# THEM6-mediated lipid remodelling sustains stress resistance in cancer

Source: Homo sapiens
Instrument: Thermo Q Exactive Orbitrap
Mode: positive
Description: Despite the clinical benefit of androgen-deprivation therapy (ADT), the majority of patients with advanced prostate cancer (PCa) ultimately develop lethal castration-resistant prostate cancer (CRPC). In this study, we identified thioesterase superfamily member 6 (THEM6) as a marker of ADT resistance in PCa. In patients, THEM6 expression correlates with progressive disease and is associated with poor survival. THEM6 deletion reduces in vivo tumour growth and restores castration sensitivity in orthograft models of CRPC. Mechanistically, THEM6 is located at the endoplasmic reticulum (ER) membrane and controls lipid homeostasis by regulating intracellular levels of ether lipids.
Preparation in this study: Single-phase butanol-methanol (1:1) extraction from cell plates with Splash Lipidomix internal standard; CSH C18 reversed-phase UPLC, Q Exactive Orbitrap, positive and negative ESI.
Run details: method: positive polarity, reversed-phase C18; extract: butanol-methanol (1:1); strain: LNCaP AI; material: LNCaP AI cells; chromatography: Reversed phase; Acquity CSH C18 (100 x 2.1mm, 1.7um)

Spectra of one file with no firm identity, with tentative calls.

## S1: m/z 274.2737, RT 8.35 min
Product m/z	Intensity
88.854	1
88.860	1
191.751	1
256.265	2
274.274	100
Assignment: Ion formula probably C16H36NO2+. This scan alone may not settle the call.

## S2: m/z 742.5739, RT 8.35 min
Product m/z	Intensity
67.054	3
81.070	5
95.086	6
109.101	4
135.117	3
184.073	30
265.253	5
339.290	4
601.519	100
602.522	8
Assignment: C42H81NO7P+; most likely C42H80NO7P as [M+H]+. No structure assigned. Estimated probability 0.84.
Peaks: m/z 601.519 C39H69O4+ | m/z 265.253 C18H33O+ | m/z 184.073 C5H15NO4P+ | m/z 95.086 C7H11+ | m/z 81.070 C6H9+

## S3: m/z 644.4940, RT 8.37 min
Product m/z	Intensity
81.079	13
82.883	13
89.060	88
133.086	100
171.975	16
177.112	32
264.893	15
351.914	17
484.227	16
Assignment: Tentatively CCCCCCCCCCCCOCCOCCOCCOCCOCCOCCOCCOCCOCCOCCO or a related isomer (C32H66O11, [M+NH4]+). Likely class: Organooxygen compounds. Estimated probability 0.56.
Peaks: m/z 177.112 C8H17O4+ | m/z 133.086 C6H13O3+ | m/z 89.060 C4H9O2+
Ranked candidates for C32H66O11 [M+NH4]+: CCCCCCCCCCCCOCCOCCOCCOCCOCCOCCOCCOCCOCCOCCO: 56% | CCCCCCCCCCCCC(O)COCCOCCOCCOCCOCCOCCOCCOCCOCCO: 4% | none of these: 40%

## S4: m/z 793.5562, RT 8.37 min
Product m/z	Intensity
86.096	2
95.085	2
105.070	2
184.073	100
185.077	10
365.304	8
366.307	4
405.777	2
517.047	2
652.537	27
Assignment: Composition C45H79NO8P+; not identified further. The selected precursor is its M+1 isotope peak. Estimated probability 0.92.

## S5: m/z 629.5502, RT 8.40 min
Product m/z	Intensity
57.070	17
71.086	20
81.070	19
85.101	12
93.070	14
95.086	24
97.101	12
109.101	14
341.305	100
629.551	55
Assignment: Ion formula probably C41H73O4+. Estimated probability 0.74.
Peaks: m/z 629.551 C41H73O4+ (precursor) | m/z 341.305 C21H41O3+ | m/z 109.101 C8H13+ | m/z 97.101 C7H13+ | m/z 95.086 C7H11+ | m/z 93.070 C7H9+ | m/z 85.101 C6H13+ | m/z 81.070 C6H9+ | m/z 71.086 C5H11+ | m/z 57.070 C4H9+

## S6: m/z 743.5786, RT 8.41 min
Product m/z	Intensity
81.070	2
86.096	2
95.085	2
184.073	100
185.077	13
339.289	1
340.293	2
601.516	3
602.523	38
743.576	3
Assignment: Likely the lipid PC O-34:3 (C42H80NO7P, [M+H]+). The selected precursor is its M+1 isotope peak. Estimated probability 0.79.

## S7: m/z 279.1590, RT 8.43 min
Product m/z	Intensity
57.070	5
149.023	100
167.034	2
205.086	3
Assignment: C16H23O4+; most likely C16H22O4 as [M+H]+. No structure assigned. Estimated probability 0.80.
Peaks: m/z 149.023 C8H5O3+ | m/z 57.070 C4H9+
Ranked candidates for C16H22O4 [M+H]+: Dibutyl phthalate, CCCCOC(=O)c1ccccc1C(=O)OCCCC: 48% | Diisobutyl phthalate, CC(C)COC(=O)c1ccccc1C(=O)OCC(C)C: 10% | Octyl hydrogen phthalate, CCCCCCCCOC(=O)c1ccccc1C(=O)O: 9% | Butyl isobutyl phthalate, CCCCOC(=O)c1ccccc1C(=O)OCC(C)C: 5% | none of these: 28%

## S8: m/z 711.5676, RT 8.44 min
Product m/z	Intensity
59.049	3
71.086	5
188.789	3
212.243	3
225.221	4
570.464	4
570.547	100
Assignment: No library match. Ranked ion formulas (unconfirmed): C44H75N2O5+ (83% of fragment height). Precursor loses C2H8NO4P to 570.547.

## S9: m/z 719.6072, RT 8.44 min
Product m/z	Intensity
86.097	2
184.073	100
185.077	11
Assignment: C40H84N2O6P+; most likely C40H83N2O6P as [M+H]+. No structure assigned. Estimated probability 0.89.
Peaks: m/z 184.073 C5H15NO4P+

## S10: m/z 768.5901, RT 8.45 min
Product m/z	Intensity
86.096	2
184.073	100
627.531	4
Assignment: Ion formula probably C44H83NO7P+. Estimated probability 0.89.
Peaks: m/z 184.073 C5H15NO4P+

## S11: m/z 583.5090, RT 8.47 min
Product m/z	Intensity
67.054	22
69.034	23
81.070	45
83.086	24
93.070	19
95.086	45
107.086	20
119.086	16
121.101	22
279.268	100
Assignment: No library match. Ranked ion formulas (unconfirmed): C39H67O3+ (86% of fragment height). If right, neutral C39H66O3, [M+H]+. Under C39H67O3+: main product ions: 279.268 C19H35O+, 121.101 C9H13+, 119.086 C9H11+, 107.086 C8H11+, 95.086 C7H11+, 93.070 C7H9+, 83.086 C6H11+, 81.070 C6H9+, 69.034 C4H5O+, 67.054 C5H7+.

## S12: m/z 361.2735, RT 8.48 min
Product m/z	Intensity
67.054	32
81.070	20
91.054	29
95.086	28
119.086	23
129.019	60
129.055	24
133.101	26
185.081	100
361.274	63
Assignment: Ion formula probably C23H37O3+. May be an in-source fragment.

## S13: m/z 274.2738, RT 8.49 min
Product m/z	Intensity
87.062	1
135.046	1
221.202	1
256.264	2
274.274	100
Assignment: Ion formula probably C16H36NO2+.

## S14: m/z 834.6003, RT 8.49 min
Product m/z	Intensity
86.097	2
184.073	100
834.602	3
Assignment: C48H85NO8P+; most likely C48H84NO8P as [M+H]+. No structure assigned. Estimated probability 0.88.
Peaks: m/z 834.602 C48H85NO8P+ (precursor) | m/z 184.073 C5H15NO4P+

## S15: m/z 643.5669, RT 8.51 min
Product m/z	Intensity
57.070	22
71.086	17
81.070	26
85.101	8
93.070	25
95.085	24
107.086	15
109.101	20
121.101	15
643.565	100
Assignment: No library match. Ranked ion formulas (unconfirmed): C42H75O4+ (97% of fragment height). If right, neutral C42H74O4, [M+H]+. Under C42H75O4+: fragment formulas: 121.101 C9H13+, 109.101 C8H13+, 107.086 C8H11+, 95.085 C7H11+, 93.070 C7H9+, 85.101 C6H13+, 81.070 C6H9+, 71.086 C5H11+, 57.070 C4H9+.

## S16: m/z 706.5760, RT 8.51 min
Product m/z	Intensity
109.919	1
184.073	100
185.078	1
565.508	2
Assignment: Likely the lipid PC O-31:0 (C39H80NO7P, [M+H]+). Estimated probability 0.72.
Peaks: m/z 184.073 C5H15NO4P+

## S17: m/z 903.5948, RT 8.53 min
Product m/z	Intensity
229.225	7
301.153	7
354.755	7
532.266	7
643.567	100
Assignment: Likely the lipid PI 39:3 (C48H87O13P, [M+H]+). Estimated probability 0.81.
Peaks: m/z 643.567 C42H75O4+

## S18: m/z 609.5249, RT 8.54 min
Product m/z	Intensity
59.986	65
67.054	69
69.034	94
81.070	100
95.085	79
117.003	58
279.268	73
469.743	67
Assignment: Ion formula probably C41H69O3+.
Peaks: m/z 279.268 C19H35O+ | m/z 95.085 C7H11+ | m/z 81.070 C6H9+ | m/z 69.034 C4H5O+ | m/z 67.054 C5H7+

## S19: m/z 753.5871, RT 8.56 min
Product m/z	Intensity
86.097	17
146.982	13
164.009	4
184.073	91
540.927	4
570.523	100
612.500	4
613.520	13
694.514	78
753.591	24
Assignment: Ion formula probably C41H83N2NaO6P+. Likely class: Sphingolipids. Estimated probability 0.81.
Peaks: m/z 753.591 C41H83N2NaO6P+ (precursor) | m/z 694.514 C38H74NNaO6P+ (loss of C3H9N) | m/z 164.009 C2H8NNaO4P+ | m/z 146.982 C2H5NaO4P+ | m/z 86.097 C5H12N+

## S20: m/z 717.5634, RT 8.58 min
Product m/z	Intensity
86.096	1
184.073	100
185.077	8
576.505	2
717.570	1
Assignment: Likely the lipid PC O-32:2 (C40H78NO7P, [M+H]+). The selected precursor is its M+1 isotope peak. Estimated probability 0.87.

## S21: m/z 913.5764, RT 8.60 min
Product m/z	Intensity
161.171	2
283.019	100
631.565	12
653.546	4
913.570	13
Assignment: Tentatively the lipid PI 38:2 (C47H87O13P, [M+Na]+). This ion alone may not settle the call. Estimated probability 0.58.
Peaks: m/z 913.570 C47H87NaO13P+ (precursor) | m/z 283.019 C6H13NaO9P+

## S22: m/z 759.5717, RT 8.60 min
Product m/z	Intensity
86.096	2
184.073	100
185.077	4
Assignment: Likely the lipid PC 34:2 (C42H80NO8P, [M+H]+). The selected precursor is its M+1 isotope peak. Estimated probability 0.88.

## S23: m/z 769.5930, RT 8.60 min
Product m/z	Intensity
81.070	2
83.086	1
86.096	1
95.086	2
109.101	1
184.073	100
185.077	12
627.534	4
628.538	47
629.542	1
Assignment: Likely the lipid PC O-36:4 (C44H82NO7P, [M+H]+). The selected precursor is its M+1 isotope peak. Estimated probability 0.82.

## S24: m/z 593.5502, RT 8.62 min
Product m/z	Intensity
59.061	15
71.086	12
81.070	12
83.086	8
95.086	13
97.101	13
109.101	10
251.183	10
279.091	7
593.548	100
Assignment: Ion formula probably C38H73O4+. Estimated probability 0.65.
Peaks: m/z 593.548 C38H73O4+ (precursor) | m/z 109.101 C8H13+ | m/z 97.101 C7H13+ | m/z 95.086 C7H11+ | m/z 83.086 C6H11+ | m/z 81.070 C6H9+ | m/z 71.086 C5H11+

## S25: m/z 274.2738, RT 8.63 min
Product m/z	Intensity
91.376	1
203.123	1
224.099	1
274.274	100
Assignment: Ion formula probably C16H36NO2+. This scan alone may not settle the call.

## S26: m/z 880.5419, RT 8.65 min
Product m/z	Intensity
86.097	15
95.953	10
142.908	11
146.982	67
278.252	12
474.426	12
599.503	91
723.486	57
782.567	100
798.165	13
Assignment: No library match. No formula scored well. Precursor loses H3PO4 to 782.567. By mass alone: 86.097 C5H12N+.

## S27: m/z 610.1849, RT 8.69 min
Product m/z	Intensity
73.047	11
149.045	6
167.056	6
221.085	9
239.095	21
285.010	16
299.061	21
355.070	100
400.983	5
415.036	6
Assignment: Reads as siloxane background ion. Estimated probability 0.95.

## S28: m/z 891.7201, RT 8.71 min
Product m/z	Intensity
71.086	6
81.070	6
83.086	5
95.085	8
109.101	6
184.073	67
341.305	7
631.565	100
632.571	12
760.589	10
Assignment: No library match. No formula scored well. By mass alone: 109.101 C8H13+, 95.085 C7H11+, 81.070 C6H9+, 71.086 C5H11+.

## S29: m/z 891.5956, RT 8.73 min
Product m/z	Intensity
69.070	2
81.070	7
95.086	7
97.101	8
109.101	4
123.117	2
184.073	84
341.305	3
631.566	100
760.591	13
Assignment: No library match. No formula scored well. By mass alone: 97.101 C7H13+, 95.086 C7H11+, 81.070 C6H9+.

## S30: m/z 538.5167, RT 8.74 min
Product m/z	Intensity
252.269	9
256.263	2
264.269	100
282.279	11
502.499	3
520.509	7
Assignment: Tentatively the lipid Cer 34:1;O2 (C34H67NO3, [M+H]+). Estimated probability 0.65.
Peaks: m/z 520.509 C34H66NO2+ (loss of H2O) | m/z 282.279 C18H36NO+ | m/z 264.269 C18H34N+ | m/z 252.269 C17H34N+

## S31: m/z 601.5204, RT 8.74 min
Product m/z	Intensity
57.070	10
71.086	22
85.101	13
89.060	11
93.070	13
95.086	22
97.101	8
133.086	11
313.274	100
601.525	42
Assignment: C39H69O4+; most likely C39H70O5 as [M+H-H2O]+. No structure assigned. Likely class: Glycerolipids. Estimated probability 0.75.
Peaks: m/z 601.525 C39H69O4+ (precursor) | m/z 313.274 C19H37O3+ | m/z 97.101 C7H13+ | m/z 95.086 C7H11+ | m/z 93.070 C7H9+ | m/z 85.101 C6H13+ | m/z 71.086 C5H11+ | m/z 57.070 C4H9+

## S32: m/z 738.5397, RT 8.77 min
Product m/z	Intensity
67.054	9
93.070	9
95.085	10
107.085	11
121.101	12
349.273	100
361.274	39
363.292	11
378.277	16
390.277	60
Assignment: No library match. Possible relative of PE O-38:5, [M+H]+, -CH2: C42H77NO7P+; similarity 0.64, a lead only. No formula scored well. By mass alone: 121.101 C9H13+, 107.085 C8H11+, 95.085 C7H11+, 93.070 C7H9+, 67.054 C5H7+.

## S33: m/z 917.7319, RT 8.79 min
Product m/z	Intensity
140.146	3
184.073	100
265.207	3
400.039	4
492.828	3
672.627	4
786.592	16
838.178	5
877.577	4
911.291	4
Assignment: Ion formula probably C51H102N2O9P+. Estimated probability 0.71.
Peaks: m/z 786.592 C43H83N2O8P+• | m/z 184.073 C5H15NO4P+

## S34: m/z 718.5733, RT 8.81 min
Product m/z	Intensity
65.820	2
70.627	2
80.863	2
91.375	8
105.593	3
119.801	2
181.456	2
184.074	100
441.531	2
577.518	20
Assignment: Likely the lipid PC O-32:1 (C40H80NO7P, [M+H]+). Estimated probability 0.81.
Peaks: m/z 577.518 C37H69O4+ | m/z 184.074 C5H15NO4P+
